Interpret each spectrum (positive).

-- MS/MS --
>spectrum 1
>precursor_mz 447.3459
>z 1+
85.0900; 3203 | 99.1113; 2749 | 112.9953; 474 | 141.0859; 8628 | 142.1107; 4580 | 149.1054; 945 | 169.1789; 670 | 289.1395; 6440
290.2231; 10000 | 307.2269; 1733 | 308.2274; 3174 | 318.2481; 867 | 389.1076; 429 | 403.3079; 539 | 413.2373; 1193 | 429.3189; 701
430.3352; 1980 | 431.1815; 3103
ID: Tentative composition C28H47O4+. Much of the strong signal is not assigned to this ion. Observed at 1250 s.

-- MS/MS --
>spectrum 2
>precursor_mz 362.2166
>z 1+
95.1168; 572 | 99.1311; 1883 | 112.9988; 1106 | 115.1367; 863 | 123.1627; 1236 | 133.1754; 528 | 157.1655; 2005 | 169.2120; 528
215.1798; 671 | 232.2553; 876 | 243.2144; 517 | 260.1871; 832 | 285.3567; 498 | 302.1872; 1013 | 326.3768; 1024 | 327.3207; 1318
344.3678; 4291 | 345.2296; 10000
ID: Ion formula C17H32NO7+; adduct and structure open. This scan alone may not settle the call. Observed at 1251 s.

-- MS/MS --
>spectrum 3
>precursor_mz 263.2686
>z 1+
104.9921; 559 | 132.1381; 10000 C7H18NO+ | 245.1523; 239
ID: Tentative composition C14H35N2O2+. Confidence 0.74. Observed at 1253 s.

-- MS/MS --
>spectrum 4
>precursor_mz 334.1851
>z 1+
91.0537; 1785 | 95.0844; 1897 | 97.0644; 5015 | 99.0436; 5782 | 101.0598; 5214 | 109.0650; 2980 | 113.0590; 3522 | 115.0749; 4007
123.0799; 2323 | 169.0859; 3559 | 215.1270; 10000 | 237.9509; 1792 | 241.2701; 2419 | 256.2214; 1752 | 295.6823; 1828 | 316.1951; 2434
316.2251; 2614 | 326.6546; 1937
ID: Formula candidates: C15H28NO7+, score 0.63. If C15H28NO7+: fragments: 215.1270 C11H19O4+, 169.0859 C9H13O3+, 123.0799 C8H11O+, 115.0749 C6H11O2+, 113.0590 C6H9O2+, 109.0650 C7H9O+, 101.0598 C5H9O2+, 99.0436 C5H7O2+, 97.0644 C6H9O+, 95.0844 C7H11+, 91.0537 C7H7+. Observed at 1254 s.

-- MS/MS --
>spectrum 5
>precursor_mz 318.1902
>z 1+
95.0849; 511 C7H11+ | 97.0644; 3926 C6H9O+ | 99.0437; 10000 C5H7O2+ | 101.0593; 1224 C5H9O2+ | 109.0643; 649 C7H9O+ | 111.0806; 423 C7H11O+ | 113.0594; 795 C6H9O2+ | 115.0750; 3125 C6H11O2+
123.0802; 824 C8H11O+ | 125.0596; 429 C7H9O2+ | 137.0959; 378 | 141.0904; 791 C8H13O2+ | 145.0492; 643 C6H9O4+ | 157.0857; 4204 C8H13O3+ | 169.0858; 656 C9H13O3+ | 257.9977; 378
276.0049; 468 | 300.1956; 379
ID: Ion C15H28NO6+, likely [M+NH4]+ of C15H24O6; structure open. Confidence 0.87. Observed at 1256 s.
Candidates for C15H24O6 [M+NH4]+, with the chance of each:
  CC=COC1C(C2COC(C)(C)O2)OC2OC(C)(C)OC21 0.11
  something else 0.89

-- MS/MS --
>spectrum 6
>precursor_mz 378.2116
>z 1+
97.0643; 7239 C6H9O+ | 99.0436; 10000 C5H7O2+ | 101.0593; 4474 C5H9O2+ | 111.0800; 2700 C7H11O+ | 115.0752; 4641 C6H11O2+ | 123.0813; 2779 | 127.0094; 1981 | 141.0909; 4853 C8H13O2+
142.0980; 3116 | 155.9801; 1791 | 225.8316; 1810 | 270.7778; 1962 | 356.1259; 2237 | 360.2577; 2873
ID: Tentative composition C17H32NO8+. This scan alone may not settle the call. Confidence 0.69. Observed at 1258 s.

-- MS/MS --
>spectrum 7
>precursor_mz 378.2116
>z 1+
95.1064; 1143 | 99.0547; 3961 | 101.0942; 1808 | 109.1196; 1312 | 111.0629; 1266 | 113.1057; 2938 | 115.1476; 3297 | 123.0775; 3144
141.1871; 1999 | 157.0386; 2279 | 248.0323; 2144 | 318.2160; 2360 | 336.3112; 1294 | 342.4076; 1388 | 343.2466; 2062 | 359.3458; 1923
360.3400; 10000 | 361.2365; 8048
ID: Tentative composition C17H32NO8+. This scan alone may not settle the call. Observed at 1259 s.

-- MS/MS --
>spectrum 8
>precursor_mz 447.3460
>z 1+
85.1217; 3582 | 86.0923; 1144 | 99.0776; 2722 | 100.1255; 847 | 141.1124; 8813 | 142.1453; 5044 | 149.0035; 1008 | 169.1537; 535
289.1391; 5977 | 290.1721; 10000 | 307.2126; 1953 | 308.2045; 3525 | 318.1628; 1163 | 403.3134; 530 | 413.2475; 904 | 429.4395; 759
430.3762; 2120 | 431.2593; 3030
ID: Tentative composition C28H47O4+. This scan alone may not settle the call. Much of the strong signal is not assigned to this ion. Observed at 1259 s.

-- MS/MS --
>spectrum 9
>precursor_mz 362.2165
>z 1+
97.0644; 7349 C6H9O+ | 99.0435; 8103 C5H7O2+ | 101.0594; 4439 C5H9O2+ | 109.0647; 1948 C7H9O+ | 109.1007; 2316 C8H13+ | 111.0805; 2651 C7H11O+ | 113.0594; 4190 C6H9O2+ | 115.0752; 4631 C6H11O2+
123.0801; 3331 C8H11O+ | 123.1161; 2435 C9H15+ | 125.0597; 2038 C7H9O2+ | 132.1380; 10000 | 157.0850; 2370 C8H13O3+ | 169.0850; 2245 C9H13O3+ | 230.2485; 3049 | 243.1594; 2406 C13H23O4+
319.1372; 2391 | 344.1851; 2843
ID: Ion formula C17H32NO7+; adduct and structure open. This scan alone may not settle the call. Confidence 0.95. Observed at 1259 s.

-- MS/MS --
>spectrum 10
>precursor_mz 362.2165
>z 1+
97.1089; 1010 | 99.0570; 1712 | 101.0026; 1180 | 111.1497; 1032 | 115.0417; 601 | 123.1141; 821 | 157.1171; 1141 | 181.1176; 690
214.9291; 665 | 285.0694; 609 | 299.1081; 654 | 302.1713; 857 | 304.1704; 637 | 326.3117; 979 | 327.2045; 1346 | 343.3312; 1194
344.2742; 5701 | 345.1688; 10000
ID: Ion formula C17H32NO7+; adduct and structure open. This scan alone may not settle the call. Observed at 1260 s.

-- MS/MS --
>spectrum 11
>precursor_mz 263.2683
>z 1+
104.9920; 594 | 132.1381; 10000 C7H18NO+ | 245.1532; 277
ID: Tentative composition C14H35N2O2+. Confidence 0.74. Observed at 1262 s.

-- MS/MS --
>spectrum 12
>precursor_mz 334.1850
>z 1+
95.0850; 2123 C7H11+ | 97.0645; 7958 C6H9O+ | 99.0439; 7752 C5H7O2+ | 101.0591; 5928 C5H9O2+ | 113.0596; 3549 C6H9O2+ | 115.0754; 3857 C6H11O2+ | 123.0803; 3618 C8H11O+ | 131.0700; 3400 C6H11O3+
141.0914; 1611 C8H13O2+ | 169.0846; 4091 | 175.1355; 1378 C12H17N+• | 186.9111; 1397 | 215.1279; 10000 C11H19O4+ | 292.9871; 1692 | 316.1898; 4163
ID: Tentative composition C15H28NO7+. The call may need more than this one scan. Confidence 0.81. Observed at 1263 s.

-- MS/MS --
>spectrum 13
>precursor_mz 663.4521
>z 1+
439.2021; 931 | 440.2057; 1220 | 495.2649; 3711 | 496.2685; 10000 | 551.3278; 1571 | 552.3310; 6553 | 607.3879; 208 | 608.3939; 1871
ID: Likely Tris(2,4-di-tert-butylphenyl)phosphate, CC(C)(C)c1ccc(OP(=O)(Oc2ccc(C(C)(C)C)cc2C(C)(C)C)Oc2ccc(C(C)(C)C)cc2C(C)(C)C)c(C(C)(C)C)c1 (C42H63O4P, [M+H]+). Observed at 1268 s.

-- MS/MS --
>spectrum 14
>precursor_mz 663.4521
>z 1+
551.4333; 615 | 552.3988; 1287 | 607.4980; 3430 | 608.4328; 10000 C39H61O3P+• | 609.2233; 275
ID: Likely Tris(2,4-di-tert-butylphenyl)phosphate, CC(C)(C)c1ccc(OP(=O)(Oc2ccc(C(C)(C)C)cc2C(C)(C)C)Oc2ccc(C(C)(C)C)cc2C(C)(C)C)c(C(C)(C)C)c1 (C42H63O4P, [M+H]+). Likely class: Organic phosphoric acids and derivatives. This scan alone may not settle the call. Confidence 0.77. Observed at 1269 s.
Candidates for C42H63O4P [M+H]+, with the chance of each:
  Tris(2,4-di-tert-butylphenyl)phosphate, CC(C)(C)c1ccc(OP(=O)(Oc2ccc(C(C)(C)C)cc2C(C)(C)C)Oc2ccc(C(C)(C)C)cc2C(C)(C)C)c(C(C)(C)C)c1 0.77
  something else 0.23

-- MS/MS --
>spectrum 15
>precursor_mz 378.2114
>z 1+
95.0856; 2259 C7H11+ | 97.0641; 8122 C6H9O+ | 99.0438; 10000 C5H7O2+ | 101.0589; 2728 C5H9O2+ | 113.0593; 2237 C6H9O2+ | 115.0753; 5062 C6H11O2+ | 123.0794; 3517 C8H11O+ | 131.0704; 2189 C6H11O3+
141.0904; 4497 C8H13O2+ | 142.0986; 3584 | 343.3918; 1773 | 360.2838; 2570
ID: Tentative composition C17H32NO8+. The call may need more than this one scan. Confidence 0.64. Observed at 1269 s.

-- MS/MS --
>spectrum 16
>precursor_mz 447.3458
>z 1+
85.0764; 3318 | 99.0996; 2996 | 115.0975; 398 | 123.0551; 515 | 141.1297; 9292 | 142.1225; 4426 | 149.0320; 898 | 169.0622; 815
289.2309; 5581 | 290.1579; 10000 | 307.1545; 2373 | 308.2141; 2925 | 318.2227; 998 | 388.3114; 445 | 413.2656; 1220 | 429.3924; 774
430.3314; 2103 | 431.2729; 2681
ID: Tentative composition C28H47O4+. This scan alone may not settle the call. Much of the strong signal is not assigned to this ion. Observed at 1270 s.

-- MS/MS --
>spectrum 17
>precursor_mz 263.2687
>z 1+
104.9920; 626 | 132.1381; 10000 C7H18NO+ | 245.1523; 256
ID: Tentative composition C14H35N2O2+. Confidence 0.74. Observed at 1273 s.

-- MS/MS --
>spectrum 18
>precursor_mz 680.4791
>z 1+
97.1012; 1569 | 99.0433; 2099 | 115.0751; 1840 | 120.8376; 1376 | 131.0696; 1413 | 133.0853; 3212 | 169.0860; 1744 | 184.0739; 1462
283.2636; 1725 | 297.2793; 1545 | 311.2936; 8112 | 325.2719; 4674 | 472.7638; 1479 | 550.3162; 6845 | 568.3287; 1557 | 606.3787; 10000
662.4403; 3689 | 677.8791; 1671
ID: Tentative composition C42H67NO4P+. Another ion of the same compound would help confirm this. Observed at 1275 s.

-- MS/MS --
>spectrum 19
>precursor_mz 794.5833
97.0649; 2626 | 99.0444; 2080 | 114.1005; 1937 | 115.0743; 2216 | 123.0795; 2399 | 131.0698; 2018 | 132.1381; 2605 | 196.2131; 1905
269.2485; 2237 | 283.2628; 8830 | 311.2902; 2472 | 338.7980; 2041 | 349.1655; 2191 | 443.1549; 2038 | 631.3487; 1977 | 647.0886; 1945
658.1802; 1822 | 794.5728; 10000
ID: Fragments with one fitting formula: 132.1381 C7H18NO+, 131.0698 C6H11O3+, 99.0444 C5H7O2+, 97.0649 C6H9O+. Observed at 1277 s.

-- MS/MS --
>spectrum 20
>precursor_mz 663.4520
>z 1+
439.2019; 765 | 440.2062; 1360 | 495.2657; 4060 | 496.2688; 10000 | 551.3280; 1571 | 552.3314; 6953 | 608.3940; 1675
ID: Likely Tris(2,4-di-tert-butylphenyl)phosphate, CC(C)(C)c1ccc(OP(=O)(Oc2ccc(C(C)(C)C)cc2C(C)(C)C)Oc2ccc(C(C)(C)C)cc2C(C)(C)C)c(C(C)(C)C)c1 (C42H63O4P, [M+H]+). Observed at 1281 s.

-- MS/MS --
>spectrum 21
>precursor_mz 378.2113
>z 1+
95.0843; 2062 | 97.0642; 9002 C6H9O+ | 99.0438; 10000 C5H7O2+ | 101.0594; 2777 C5H9O2+ | 111.0802; 4236 C7H11O+ | 113.0598; 3486 C6H9O2+ | 115.0752; 3302 C6H11O2+ | 117.0300; 2025
123.0799; 6802 C8H11O+ | 125.0982; 2201 | 141.0912; 5889 C8H13O2+ | 155.1068; 2287 C9H15O2+ | 157.0868; 3654
ID: Tentative composition C17H32NO8+. The call may need more than this one scan. Confidence 0.73. Observed at 1285 s.
Candidates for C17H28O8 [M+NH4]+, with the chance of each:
  C(OCC(COCC1CO1)(COCC1CO1)COCC1CO1)C1CO1 0.15
  something else 0.85

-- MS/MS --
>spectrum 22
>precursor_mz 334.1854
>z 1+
97.0646; 5315 C6H9O+ | 99.0439; 6992 C5H7O2+ | 101.0593; 6159 C5H9O2+ | 109.0642; 2529 C7H9O+ | 113.0601; 3614 C6H9O2+ | 115.0748; 4946 C6H11O2+ | 123.0795; 2223 C8H11O+ | 125.0597; 1663 C7H9O2+
131.0699; 4319 C6H11O3+ | 157.0856; 3066 C8H13O3+ | 169.0861; 4310 C9H13O3+ | 215.1273; 10000 C11H19O4+ | 231.0549; 1804 | 241.2724; 2860 | 274.1783; 2644 | 316.1842; 2844
316.2222; 2956 | 326.3674; 1383
ID: Tentative composition C15H28NO7+. This scan alone may not settle the call. Confidence 0.77. Observed at 1288 s.

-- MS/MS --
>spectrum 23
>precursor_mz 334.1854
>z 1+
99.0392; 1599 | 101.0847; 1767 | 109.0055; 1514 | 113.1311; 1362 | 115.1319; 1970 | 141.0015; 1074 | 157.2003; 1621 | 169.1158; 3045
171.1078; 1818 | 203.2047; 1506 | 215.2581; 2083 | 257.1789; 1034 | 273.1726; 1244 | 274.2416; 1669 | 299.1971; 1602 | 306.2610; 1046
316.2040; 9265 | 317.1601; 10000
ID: Tentative composition C15H28NO7+. This scan alone may not settle the call. Observed at 1289 s.

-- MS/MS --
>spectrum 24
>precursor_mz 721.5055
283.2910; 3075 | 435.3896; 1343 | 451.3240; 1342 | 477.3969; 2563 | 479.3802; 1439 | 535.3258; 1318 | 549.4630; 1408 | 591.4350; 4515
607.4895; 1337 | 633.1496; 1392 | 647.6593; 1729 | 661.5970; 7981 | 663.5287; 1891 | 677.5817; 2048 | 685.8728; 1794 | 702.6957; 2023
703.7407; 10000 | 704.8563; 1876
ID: Tentative composition C38H73O12+. This scan alone may not settle the call. Observed at 1294 s.

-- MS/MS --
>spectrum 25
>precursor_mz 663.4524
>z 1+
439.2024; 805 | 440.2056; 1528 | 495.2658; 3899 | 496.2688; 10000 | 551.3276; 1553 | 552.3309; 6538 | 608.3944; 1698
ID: Likely Tris(2,4-di-tert-butylphenyl)phosphate, CC(C)(C)c1ccc(OP(=O)(Oc2ccc(C(C)(C)C)cc2C(C)(C)C)Oc2ccc(C(C)(C)C)cc2C(C)(C)C)c(C(C)(C)C)c1 (C42H63O4P, [M+H]+). Observed at 1294 s.

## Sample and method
MS platform: LTQ Velos ETD
Method: LC-MS/MS lipidomics positive mode
Run type: blank
Dataset: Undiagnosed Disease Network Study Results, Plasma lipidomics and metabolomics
